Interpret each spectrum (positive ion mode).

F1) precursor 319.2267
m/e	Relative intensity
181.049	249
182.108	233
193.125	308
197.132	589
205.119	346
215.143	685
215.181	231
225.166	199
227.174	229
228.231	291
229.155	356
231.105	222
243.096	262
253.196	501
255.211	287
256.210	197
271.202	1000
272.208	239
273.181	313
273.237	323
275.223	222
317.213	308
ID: Ion formula probably C20H31O3+. Much of the strong signal is not assigned to this ion. Retention time: 5.2 min.

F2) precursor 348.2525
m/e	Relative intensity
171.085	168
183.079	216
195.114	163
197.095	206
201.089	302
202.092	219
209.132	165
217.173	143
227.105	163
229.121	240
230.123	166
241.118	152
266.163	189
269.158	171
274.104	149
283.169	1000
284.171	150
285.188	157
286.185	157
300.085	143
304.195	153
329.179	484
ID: Ion formula probably C21H34NO3+. Much of the strong signal is not assigned to this ion. Retention time: 5.2 min.

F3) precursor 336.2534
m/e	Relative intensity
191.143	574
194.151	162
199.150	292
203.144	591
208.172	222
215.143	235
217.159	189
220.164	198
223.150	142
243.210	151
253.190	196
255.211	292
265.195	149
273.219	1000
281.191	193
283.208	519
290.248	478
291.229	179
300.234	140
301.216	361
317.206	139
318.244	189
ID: The ion is C20H34NO3+. Retention time: 5.3 min.

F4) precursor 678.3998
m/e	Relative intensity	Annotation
184.076	60	C12H10NO+
203.106	177	C13H15O2+
219.099	90
227.105	108
269.188	60
285.185	1000	C19H25O2+
286.191	209
301.046	66
301.070	93	C16H13O6+
303.201	74
309.111	63	C19H17O4+
311.105	61	C22H15O2+
331.196	81
332.195	104
336.176	59	C25H22N+
347.189	70
348.214	448
349.222	281	C17H33O7+
350.222	97
355.181	64
527.182	65
675.295	63
ID: Ion formula probably C40H56NO8+. (p = 0.63). Retention time: 5.5 min.

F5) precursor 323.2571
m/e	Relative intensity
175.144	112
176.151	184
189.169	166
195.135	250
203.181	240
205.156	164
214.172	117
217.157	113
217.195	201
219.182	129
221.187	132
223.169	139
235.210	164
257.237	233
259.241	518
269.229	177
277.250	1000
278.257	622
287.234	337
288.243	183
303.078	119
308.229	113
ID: Ion formula probably C20H35O3+. Retention time: 6.2 min.

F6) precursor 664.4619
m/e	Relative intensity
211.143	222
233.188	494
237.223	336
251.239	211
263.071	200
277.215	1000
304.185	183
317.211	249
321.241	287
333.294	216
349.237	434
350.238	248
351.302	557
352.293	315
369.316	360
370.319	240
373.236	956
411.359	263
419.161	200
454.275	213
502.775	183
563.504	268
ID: Ion formula probably C34H66NO11+. A better scan would help confirm this. Retention time: 6.8 min.

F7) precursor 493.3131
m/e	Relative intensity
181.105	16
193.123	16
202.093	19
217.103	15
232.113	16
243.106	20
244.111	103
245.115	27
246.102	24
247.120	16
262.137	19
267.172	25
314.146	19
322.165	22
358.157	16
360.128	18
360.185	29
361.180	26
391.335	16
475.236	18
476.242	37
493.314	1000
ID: Ion formula probably C26H46NaO7+. This ion alone may not settle the call. Retention time: 6.8 min.

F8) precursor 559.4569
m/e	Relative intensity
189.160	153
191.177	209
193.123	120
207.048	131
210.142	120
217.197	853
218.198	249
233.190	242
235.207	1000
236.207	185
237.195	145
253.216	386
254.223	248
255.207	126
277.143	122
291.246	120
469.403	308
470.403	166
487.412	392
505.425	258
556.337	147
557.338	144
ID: Ion formula probably C32H63O7+. Retention time: 6.9 min.

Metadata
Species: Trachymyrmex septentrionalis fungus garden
Mass spectrometer: maXis
Study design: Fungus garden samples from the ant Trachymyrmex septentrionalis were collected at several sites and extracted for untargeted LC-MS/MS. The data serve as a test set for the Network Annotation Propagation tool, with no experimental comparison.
Material: fungus garden
Method: C18 reversed phase, ESI, maXis Q-TOF
Extract: dichloromethane/methanol
Study: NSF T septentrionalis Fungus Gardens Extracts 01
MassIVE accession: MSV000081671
